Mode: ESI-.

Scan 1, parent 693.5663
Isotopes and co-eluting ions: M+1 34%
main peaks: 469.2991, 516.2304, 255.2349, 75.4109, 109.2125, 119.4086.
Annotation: Best ion formula, uncertain: C42H77O7-. Some main peaks are unassigned, so the spectrum may be mixed. RT 1068 s. CE 30.

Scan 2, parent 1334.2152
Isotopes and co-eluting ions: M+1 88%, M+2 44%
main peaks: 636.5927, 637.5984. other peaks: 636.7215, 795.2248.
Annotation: Best ion formula, uncertain: C82H161N2O10-. Another ion of the same compound would help confirm this. Some main peaks are unassigned, so the spectrum may be mixed. RT 1068 s. CE 30.

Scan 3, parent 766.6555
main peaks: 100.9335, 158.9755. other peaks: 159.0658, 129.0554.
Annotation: Best ion formula, uncertain: C46H88NO7-. Another ion of the same compound would help confirm this. Some main peaks are unassigned, so the spectrum may be mixed. The spectrum may be mixed. RT 1068 s. CE 30.

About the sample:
Mass spectrometer: Thermo Orbitrap ID-X Tribrid
Run type: pooled QC
Method: negative mode lipidomics, C18
This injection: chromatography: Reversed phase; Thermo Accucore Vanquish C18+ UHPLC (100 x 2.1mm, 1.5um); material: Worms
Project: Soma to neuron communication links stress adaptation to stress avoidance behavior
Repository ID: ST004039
